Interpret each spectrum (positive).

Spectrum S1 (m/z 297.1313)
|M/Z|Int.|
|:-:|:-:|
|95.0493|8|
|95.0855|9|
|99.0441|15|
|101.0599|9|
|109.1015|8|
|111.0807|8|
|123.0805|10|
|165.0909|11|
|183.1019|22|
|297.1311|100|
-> Likely formula C13H22O6 ([M+Na]+, ion C13H22NaO6+). This scan alone may not settle the call. (p = 0.87). It comes off at 3.0 min.
Peak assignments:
  95.0493: C6H7O+
  95.0855: C7H11+
  99.0441: C5H7O2+ loss of C8H15NaO4
  101.0599: C5H9O2+ loss of C8H13NaO4
  109.1015: C8H13+ loss of C5H9NaO6
  111.0807: C7H11O+ loss of C6H11NaO5
  123.0805: C8H11O+ loss of C5H11NaO5
  165.0909: C10H13O2+ loss of C3H9NaO4
  183.1019: C10H15O3+ loss of C3H7NaO3
  297.1311: C13H22NaO6+ precursor

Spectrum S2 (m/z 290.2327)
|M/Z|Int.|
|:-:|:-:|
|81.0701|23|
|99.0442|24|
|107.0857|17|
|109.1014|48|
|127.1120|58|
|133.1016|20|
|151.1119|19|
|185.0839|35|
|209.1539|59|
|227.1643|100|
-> Likely formula C15H28O4 ([M+NH4]+, ion C15H32NO4+). (p = 0.82). It comes off at 2.9 min.
Peak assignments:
  81.0701: C6H9+
  99.0442: C5H7O2+ loss of C10H25NO2
  107.0857: C8H11+ loss of C7H21NO4
  109.1014: C8H13+ loss of C7H19NO4
  127.1120: C8H15O+ loss of C7H17NO3
  133.1016: C10H13+ loss of C5H19NO4
  151.1119: C10H15O+ loss of C5H17NO3
  209.1539: C13H21O2+ loss of C2H11NO2
  227.1643: C13H23O3+ loss of C2H9NO

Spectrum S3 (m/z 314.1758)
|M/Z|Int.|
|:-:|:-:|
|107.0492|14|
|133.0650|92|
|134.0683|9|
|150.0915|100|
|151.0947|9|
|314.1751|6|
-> Tentative composition C19H24NO3+. (p = 0.80). It comes off at 3.0 min.
Peak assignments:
  107.0492: C7H7O+
  133.0650: C9H9O+ loss of C10H15NO2
  150.0915: C9H12NO+ loss of C10H12O2
  314.1751: C19H24NO3+ precursor

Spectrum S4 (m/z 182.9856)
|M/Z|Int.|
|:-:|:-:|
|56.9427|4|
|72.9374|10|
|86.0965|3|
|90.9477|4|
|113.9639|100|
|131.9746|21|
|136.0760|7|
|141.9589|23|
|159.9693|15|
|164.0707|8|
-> Likely inorganic or metal-containing ion. (p = 0.80). It comes off at 3.1 min.

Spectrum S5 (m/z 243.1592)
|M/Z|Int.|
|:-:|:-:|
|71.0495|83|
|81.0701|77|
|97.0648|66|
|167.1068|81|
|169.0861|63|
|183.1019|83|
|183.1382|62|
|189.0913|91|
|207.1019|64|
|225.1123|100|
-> Neutral losses: C2H4O2 to 183.1382. Low-mass fragments fit 97.0648 C6H9O+, 81.0701 C6H9+, 71.0495 C4H7O+. It comes off at 3.1 min.

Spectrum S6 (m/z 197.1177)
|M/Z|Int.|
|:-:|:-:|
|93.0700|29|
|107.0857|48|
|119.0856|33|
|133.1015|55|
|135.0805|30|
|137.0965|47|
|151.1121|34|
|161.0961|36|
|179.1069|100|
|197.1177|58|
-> Neutral losses: H2O to 179.1069, 2 H2O to 161.0961, C2H4O2 to 137.0965, CH2O2 + H2O to 133.1015. Low-mass fragments fit 151.1121 C10H15O+, 137.0965 C9H13O+, 135.0805 C9H11O+, 133.1015 C10H13+, 119.0856 C9H11+, 107.0857 C8H11+, 93.0700 C7H9+. It comes off at 2.7 min.

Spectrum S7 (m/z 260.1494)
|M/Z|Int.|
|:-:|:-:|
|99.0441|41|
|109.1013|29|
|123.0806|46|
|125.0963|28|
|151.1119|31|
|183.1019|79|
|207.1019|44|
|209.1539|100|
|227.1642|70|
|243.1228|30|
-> Ion formula C12H22NO5+; adduct and structure open. (p = 0.99). It comes off at 2.9 min.
Peak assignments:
  99.0441: C5H7O2+ loss of C7H15NO3
  109.1013: C8H13+ loss of C4H9NO5
  123.0806: C8H11O+ loss of C4H11NO4
  125.0963: C8H13O+ loss of C4H9NO4
  151.1119: C10H15O+ loss of C2H7NO4
  183.1019: C10H15O3+ loss of C2H7NO2
  207.1019: C12H15O3+ loss of 2 H2O + NH3
  243.1228: C12H19O5+ loss of NH3

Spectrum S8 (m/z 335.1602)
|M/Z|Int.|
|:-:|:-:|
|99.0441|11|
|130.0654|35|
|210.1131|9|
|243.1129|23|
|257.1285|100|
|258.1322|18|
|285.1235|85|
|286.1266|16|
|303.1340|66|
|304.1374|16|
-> Likely formula C17H22N2O5 ([M+H]+, ion C17H23N2O5+). (p = 0.86). It comes off at 3.2 min.
Peak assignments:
  99.0441: C5H7O2+
  130.0654: C9H8N+
  210.1131: C11H16NO3+ loss of C6H7NO2
  243.1129: C14H15N2O2+ loss of C3H8O3
  257.1285: C15H17N2O2+ loss of C2H6O3
  285.1235: C16H17N2O3+ loss of CH6O2
  303.1340: C16H19N2O4+ loss of CH4O

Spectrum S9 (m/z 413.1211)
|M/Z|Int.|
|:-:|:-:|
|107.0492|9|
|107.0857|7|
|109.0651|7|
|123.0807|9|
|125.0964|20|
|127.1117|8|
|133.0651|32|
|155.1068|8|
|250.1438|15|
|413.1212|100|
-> Tentative composition C20H22NaO8+. (p = 0.81). It comes off at 3.3 min.
Peak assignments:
  107.0492: C7H7O+
  107.0857: C8H11+
  109.0651: C7H9O+
  123.0807: C8H11O+
  125.0964: C8H13O+
  127.1117: C8H15O+
  133.0651: C9H9O+
  155.1068: C9H15O2+
  413.1212: C20H22NaO8+ precursor

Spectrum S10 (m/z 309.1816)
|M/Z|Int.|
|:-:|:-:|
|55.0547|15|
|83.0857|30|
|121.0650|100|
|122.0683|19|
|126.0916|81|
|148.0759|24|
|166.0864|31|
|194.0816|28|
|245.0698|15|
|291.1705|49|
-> Tentative composition C16H25N2O4+. This scan alone may not settle the call. (p = 0.76). It comes off at 3.0 min.
Peak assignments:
  55.0547: C4H7+
  83.0857: C6H11+
  121.0650: C8H9O+ loss of C8H16N2O3
  126.0916: C7H12NO+ loss of C9H13NO3
  148.0759: C9H10NO+ loss of C7H15NO3
  166.0864: C9H12NO2+ loss of C7H13NO2
  194.0816: C10H12NO3+ loss of C6H13NO
  291.1705: C16H23N2O3+ loss of H2O

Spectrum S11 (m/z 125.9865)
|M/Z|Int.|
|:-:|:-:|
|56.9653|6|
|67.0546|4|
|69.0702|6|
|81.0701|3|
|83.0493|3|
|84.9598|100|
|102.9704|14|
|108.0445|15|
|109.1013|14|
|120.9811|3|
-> Likely calcium adduct ion: CaC3H4NO2+. (p = 0.79). It comes off at 2.8 min.

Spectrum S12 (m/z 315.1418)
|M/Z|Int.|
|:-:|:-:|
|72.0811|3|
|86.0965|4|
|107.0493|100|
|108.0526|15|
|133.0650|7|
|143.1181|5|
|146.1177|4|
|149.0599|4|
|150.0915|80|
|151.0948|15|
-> Ion formula C13H24NaO7+; adduct and structure open. This ion alone may not settle the call. Some main peaks are unassigned, so the spectrum may be mixed. It comes off at 2.8 min.

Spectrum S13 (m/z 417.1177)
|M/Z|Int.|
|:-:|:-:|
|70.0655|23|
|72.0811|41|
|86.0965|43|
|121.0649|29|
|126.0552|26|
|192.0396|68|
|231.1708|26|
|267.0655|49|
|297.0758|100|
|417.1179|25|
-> Low-mass fragments fit 126.0552 C6H8NO2+, 121.0649 C8H9O+, 86.0965 C5H12N+, 72.0811 C4H10N+, 70.0655 C4H8N+. It comes off at 2.8 min.

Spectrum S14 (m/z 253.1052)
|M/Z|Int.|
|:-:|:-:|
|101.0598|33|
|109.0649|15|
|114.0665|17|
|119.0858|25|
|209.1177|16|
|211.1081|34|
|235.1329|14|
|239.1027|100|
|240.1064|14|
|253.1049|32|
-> Tentative composition C11H18NaO5+. This spectrum alone may not be enough to confirm it. It comes off at 3.0 min.

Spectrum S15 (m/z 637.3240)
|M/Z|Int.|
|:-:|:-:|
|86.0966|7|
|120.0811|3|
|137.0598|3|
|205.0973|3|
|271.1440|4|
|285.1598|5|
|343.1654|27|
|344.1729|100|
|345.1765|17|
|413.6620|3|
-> Likely formula C17H22N2O4 ([2M+H]+, ion C34H45N4O8+). This ion alone may not settle the call. (p = 0.76). It comes off at 3.2 min.
Peak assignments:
  86.0966: C5H12N+
  285.1598: C17H21N2O2+
  343.1654: C19H23N2O4+
  344.1729: C19H24N2O4+•

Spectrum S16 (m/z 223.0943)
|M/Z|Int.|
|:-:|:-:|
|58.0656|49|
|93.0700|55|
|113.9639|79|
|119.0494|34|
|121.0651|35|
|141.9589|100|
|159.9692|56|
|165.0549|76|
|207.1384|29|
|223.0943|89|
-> Likely formula C10H16O4 ([M+Na]+, ion C10H16NaO4+). It comes off at 2.9 min.

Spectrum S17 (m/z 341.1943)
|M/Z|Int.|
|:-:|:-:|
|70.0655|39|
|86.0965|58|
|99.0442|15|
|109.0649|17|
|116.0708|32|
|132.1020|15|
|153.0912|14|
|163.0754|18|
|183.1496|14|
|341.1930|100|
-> Low-mass fragments fit 153.0912 C9H13O2+, 132.1020 C6H14NO2+, 116.0708 C5H10NO2+, 109.0649 C7H9O+, 99.0442 C5H7O2+, 86.0965 C5H12N+, 70.0655 C4H8N+. It comes off at 2.7 min.

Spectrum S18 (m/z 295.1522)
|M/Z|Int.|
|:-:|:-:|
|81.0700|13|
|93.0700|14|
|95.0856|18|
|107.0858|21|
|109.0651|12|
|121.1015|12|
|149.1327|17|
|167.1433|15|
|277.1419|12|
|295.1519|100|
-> Tentative composition C14H24NaO5+. (p = 0.56). It comes off at 3.3 min.
Peak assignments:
  81.0700: C6H9+
  93.0700: C7H9+
  95.0856: C7H11+
  107.0858: C8H11+ loss of C6H13NaO5
  109.0651: C7H9O+ loss of C7H15NaO4
  121.1015: C9H13+ loss of C5H11NaO5
  149.1327: C11H17+ loss of C3H7NaO5
  167.1433: C11H19O+ loss of C3H5NaO4
  277.1419: C14H22NaO4+ loss of H2O
  295.1519: C14H24NaO5+ precursor

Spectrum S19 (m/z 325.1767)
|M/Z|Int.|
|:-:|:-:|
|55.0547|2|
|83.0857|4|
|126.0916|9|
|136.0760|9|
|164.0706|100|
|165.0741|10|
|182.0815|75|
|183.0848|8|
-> Tentative composition C16H25N2O5+. This scan alone may not settle the call. (p = 0.68). It comes off at 2.7 min.
Peak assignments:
  126.0916: C7H12NO+ loss of C9H13NO4
  136.0760: C8H10NO+ loss of C8H15NO4
  164.0706: C9H10NO2+ loss of C7H15NO3
  182.0815: C9H12NO3+ loss of C7H13NO2

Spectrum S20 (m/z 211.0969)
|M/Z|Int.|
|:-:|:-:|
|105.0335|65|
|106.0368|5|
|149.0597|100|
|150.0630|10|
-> Tentatively 2-(2-Hydroxyethoxy)ethyl benzoate, O=C(OCCOCCO)c1ccccc1 or a related isomer (C11H14O4, [M+H]+). Likely class: Benzene and substituted derivatives. (p = 0.52). It comes off at 3.2 min.
Structure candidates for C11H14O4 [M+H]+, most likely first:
  2-(2-Hydroxyethoxy)ethyl benzoate, O=C(OCCOCCO)c1ccccc1 (44%)
  none of these (56%)
Peak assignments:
  105.0335: C7H5O+ loss of C4H10O3
  149.0597: C9H9O2+ loss of C2H6O2

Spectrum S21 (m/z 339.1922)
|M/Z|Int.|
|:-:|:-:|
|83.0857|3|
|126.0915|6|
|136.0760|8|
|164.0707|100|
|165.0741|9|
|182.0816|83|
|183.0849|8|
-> Low-mass fragments fit 136.0760 C8H10NO+, 126.0915 C7H12NO+. Formula candidates: C17H27N2O5+ (score 0.40, explains 85%). It comes off at 3.1 min.

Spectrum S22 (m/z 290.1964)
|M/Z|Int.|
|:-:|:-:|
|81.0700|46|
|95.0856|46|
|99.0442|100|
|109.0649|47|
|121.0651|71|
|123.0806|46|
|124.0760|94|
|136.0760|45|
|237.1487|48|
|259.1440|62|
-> Tentative composition C14H28NO5+. (p = 0.81). It comes off at 3.1 min.
Peak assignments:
  81.0700: C6H9+
  95.0856: C7H11+ loss of C7H17NO5
  99.0442: C5H7O2+ loss of C9H21NO3
  109.0649: C7H9O+ loss of C7H19NO4
  121.0651: C8H9O+ loss of C6H19NO4
  123.0806: C8H11O+ loss of C6H17NO4
  237.1487: C14H21O3+ loss of 2 H2O + NH3

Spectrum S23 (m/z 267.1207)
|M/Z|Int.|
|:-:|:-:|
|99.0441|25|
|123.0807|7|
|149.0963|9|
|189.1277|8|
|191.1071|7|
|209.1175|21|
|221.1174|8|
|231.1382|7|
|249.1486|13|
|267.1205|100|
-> Likely formula C12H20O5 ([M+Na]+, ion C12H20NaO5+). (p = 0.83). It comes off at 3.1 min.
Peak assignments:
  99.0441: C5H7O2+ loss of C7H13NaO3
  123.0807: C8H11O+ loss of C4H9NaO4
  149.0963: C10H13O+ loss of C2H7NaO4
  191.1071: C12H15O2+ loss of H5NaO3
  209.1175: C12H17O3+ loss of H3NaO2
  267.1205: C12H20NaO5+ precursor

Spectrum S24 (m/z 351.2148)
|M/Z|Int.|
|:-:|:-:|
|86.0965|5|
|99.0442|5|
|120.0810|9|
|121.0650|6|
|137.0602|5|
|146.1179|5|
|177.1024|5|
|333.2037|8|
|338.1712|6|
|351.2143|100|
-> Neutral losses: H2O to 333.2037. Low-mass fragments fit 146.1179 C7H16NO2+, 137.0602 C8H9O2+, 121.0650 C8H9O+, 120.0810 C8H10N+, 99.0442 C5H7O2+, 86.0965 C5H12N+. It comes off at 3.2 min.

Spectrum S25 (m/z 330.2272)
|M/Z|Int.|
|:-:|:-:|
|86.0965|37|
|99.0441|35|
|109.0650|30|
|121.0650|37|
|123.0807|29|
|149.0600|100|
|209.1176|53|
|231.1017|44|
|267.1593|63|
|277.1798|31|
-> Ion formula C17H32NO5+; adduct and structure open. This scan alone may not settle the call. (p = 0.97). It comes off at 3.0 min.
Peak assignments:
  99.0441: C5H7O2+
  109.0650: C7H9O+
  121.0650: C8H9O+
  123.0807: C8H11O+
  149.0600: C9H9O2+ loss of C8H23NO3
  267.1593: C15H23O4+ loss of C2H9NO
  277.1798: C17H25O3+ loss of 2 H2O + NH3

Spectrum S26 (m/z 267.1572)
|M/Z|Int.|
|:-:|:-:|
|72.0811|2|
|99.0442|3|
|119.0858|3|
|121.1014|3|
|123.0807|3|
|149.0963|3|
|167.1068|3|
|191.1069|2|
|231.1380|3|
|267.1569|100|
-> Likely formula C13H24O4 ([M+Na]+, ion C13H24NaO4+). This scan alone may not settle the call. (p = 0.73). It comes off at 2.7 min.
Peak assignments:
  99.0442: C5H7O2+ loss of C8H17NaO2
  119.0858: C9H11+ loss of C4H13NaO4
  121.1014: C9H13+ loss of C4H11NaO4
  123.0807: C8H11O+ loss of C5H13NaO3
  149.0963: C10H13O+ loss of C3H11NaO3
  167.1068: C10H15O2+ loss of C3H9NaO2
  267.1569: C13H24NaO4+ precursor

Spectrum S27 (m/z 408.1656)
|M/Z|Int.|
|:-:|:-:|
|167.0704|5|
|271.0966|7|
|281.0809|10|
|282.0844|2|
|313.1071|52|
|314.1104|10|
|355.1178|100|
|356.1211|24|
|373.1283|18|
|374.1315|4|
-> [M+NH4]+ of C20H22O8; best candidate, uncertain: COc1cc(CCC(=O)O)cc(-c2cc(CCC(=O)O)cc(OC)c2O)c1O. (p = 0.64). It comes off at 3.3 min.
Structure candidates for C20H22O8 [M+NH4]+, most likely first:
  COc1cc(CCC(=O)O)cc(-c2cc(CCC(=O)O)cc(OC)c2O)c1O (64%)
  none of these (36%)
Peak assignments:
  167.0704: C9H11O3+
  271.0966: C16H15O4+ loss of C4H11NO4
  281.0809: C17H13O4+ loss of C3H13NO4
  313.1071: C18H17O5+ loss of C2H9NO3
  355.1178: C20H19O6+ loss of 2 H2O + NH3
  373.1283: C20H21O7+ loss of H2O + NH3

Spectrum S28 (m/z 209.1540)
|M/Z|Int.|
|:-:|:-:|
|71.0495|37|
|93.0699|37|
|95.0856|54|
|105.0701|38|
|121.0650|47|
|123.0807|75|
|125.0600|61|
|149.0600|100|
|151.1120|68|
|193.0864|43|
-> Likely formula C13H20O2 ([M+H]+, ion C13H21O2+). (p = 0.92). It comes off at 2.8 min.
Peak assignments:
  71.0495: C4H7O+ loss of C9H14O
  93.0699: C7H9+ loss of C6H12O2
  95.0856: C7H11+ loss of C6H10O2
  105.0701: C8H9+ loss of C5H12O2
  121.0650: C8H9O+ loss of C5H12O
  123.0807: C8H11O+ loss of C5H10O
  125.0600: C7H9O2+ loss of C6H12
  151.1120: C10H15O+ loss of C3H6O

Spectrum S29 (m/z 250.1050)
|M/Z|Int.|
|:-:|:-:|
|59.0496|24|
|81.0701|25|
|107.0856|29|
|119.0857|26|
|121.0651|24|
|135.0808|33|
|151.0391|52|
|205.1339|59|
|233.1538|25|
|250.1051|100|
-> Likely formula C11H17NO4 ([M+Na]+, ion C11H17NNaO4+). Likely class: Carboxylic acids and derivatives. This ion alone may not settle the call. (p = 0.90). It comes off at 3.1 min.
Peak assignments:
  59.0496: C3H7O+ loss of C8H10NNaO3
  81.0701: C6H9+ loss of C5H8NNaO4
  107.0856: C8H11+ loss of C3H6NNaO4
  119.0857: C9H11+ loss of C2H6NNaO4
  121.0651: C8H9O+ loss of C3H8NNaO3
  135.0808: C9H11O+ loss of C2H6NNaO3
  151.0391: C8H7O3+ loss of C3H10NNaO
  250.1051: C11H17NNaO4+ precursor

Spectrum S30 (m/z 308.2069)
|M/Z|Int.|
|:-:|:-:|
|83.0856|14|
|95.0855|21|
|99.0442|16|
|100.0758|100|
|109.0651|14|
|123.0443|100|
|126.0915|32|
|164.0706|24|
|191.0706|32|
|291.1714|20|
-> Tentative composition C14H30NO6+. This scan alone may not settle the call. (p = 0.76). It comes off at 3.0 min.
Peak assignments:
  83.0856: C6H11+
  95.0855: C7H11+
  99.0442: C5H7O2+
  109.0651: C7H9O+ loss of C7H21NO5
  123.0443: C7H7O2+ loss of C7H23NO4
  164.0706: C9H10NO2+ loss of C5H20O4

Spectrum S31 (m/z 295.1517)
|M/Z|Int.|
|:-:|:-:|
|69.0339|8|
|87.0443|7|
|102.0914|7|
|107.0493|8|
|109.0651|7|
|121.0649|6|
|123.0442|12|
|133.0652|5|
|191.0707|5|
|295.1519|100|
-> Low-mass fragments fit 109.0651 C7H9O+, 102.0914 C5H12NO+, 87.0443 C4H7O2+, 69.0339 C4H5O+. It comes off at 2.9 min.

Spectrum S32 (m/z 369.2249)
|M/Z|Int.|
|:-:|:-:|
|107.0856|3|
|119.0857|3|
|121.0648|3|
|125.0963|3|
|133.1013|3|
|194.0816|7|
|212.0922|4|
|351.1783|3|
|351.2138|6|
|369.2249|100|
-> Neutral losses: H2O to 351.2138. Low-mass fragments fit 133.1013 C10H13+, 125.0963 C8H13O+, 121.0648 C8H9O+, 119.0857 C9H11+, 107.0856 C8H11+. It comes off at 2.8 min.

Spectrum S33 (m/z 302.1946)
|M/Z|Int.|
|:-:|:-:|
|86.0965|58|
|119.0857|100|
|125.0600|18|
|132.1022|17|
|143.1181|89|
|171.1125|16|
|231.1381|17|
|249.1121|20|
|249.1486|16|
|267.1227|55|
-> Low-mass fragments fit 143.1181 C7H15N2O+, 132.1022 C6H14NO2+, 125.0600 C7H9O2+, 119.0857 C9H11+, 86.0965 C5H12N+. It comes off at 2.7 min.

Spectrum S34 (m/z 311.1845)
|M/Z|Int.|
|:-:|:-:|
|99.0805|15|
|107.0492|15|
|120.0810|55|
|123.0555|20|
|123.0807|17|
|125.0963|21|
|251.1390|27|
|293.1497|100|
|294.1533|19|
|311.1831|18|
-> Low-mass fragments fit 125.0963 C8H13O+, 123.0807 C8H11O+, 123.0555 C6H7N2O+, 120.0810 C8H10N+, 107.0492 C7H7O+, 99.0805 C6H11O+. It comes off at 2.8 min.

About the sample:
Source: Homo sapiens
Acquired on: Q Exactive
Study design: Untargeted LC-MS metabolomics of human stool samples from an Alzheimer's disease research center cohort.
Material: stool
Dataset: U19 Stanford ADRC Samples
Tags: metabolomics, stool samples
